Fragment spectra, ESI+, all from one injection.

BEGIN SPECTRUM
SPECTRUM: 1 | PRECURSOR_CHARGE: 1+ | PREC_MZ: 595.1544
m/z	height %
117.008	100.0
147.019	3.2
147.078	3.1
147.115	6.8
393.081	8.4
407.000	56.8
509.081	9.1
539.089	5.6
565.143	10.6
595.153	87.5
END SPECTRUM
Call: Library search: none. Tentative formulas, best first: C25H33NaO13P+ 0.10. Precursor loses CH2O to 565.143. RT = 679 s

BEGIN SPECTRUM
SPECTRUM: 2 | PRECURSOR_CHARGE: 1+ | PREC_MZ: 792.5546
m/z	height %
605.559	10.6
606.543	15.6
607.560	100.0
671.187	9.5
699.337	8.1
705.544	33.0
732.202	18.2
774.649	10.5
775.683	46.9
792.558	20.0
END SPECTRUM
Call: Probably PE 40:6, C45H78NO8P, as [M+H]+. RT = 683 s

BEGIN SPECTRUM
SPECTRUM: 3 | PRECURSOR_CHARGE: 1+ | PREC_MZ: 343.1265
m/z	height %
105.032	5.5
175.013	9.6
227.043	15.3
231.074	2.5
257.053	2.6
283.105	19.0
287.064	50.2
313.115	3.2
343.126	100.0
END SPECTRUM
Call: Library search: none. Tentative formulas, best first: C16H20N2NaO5+ 0.08. Precursor loses C4H8 to 287.064, C2H4O2 to 283.105. RT = 722 s

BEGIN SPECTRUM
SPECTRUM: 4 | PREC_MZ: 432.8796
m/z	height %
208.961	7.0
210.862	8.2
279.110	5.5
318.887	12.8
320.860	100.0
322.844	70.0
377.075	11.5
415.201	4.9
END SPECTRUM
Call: Reads as inorganic or metal-containing ion. This scan alone may not settle the call. Estimated probability 0.77. RT = 727 s

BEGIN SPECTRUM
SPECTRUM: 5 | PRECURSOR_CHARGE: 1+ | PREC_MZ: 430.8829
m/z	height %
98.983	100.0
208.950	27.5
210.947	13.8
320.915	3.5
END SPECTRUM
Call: Reads as inorganic or metal-containing ion. Estimated probability 0.80. RT = 731 s

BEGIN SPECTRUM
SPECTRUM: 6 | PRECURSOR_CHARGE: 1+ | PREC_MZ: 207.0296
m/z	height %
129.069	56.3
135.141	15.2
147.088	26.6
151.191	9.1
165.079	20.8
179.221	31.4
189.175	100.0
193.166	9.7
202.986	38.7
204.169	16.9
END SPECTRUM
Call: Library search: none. Formula: undetermined. RT = 748 s

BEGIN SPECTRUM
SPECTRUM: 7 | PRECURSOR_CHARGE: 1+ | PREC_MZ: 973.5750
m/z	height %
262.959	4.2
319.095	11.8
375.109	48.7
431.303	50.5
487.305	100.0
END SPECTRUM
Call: Ion formula probably C54H82N2NaO12+. Estimated probability 0.64. RT = 781 s

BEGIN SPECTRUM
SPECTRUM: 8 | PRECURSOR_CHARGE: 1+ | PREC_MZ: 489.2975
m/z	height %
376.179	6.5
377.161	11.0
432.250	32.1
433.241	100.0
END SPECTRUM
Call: Ion formula probably C29H44O4P+. What was isolated is the M+2 isotope of that ion. RT = 782 s

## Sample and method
Sample origin: Homo sapiens
Instrument: LTQ Orbitrap Velos
Time: 24 h
Treatment: mock infection
Material: cultured lung cells, lipid extract
Extract: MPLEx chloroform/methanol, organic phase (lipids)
Strain: Calu-3
Method: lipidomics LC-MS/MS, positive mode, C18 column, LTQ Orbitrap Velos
Project: Human Calu-3 cell lipidome response to H1N1
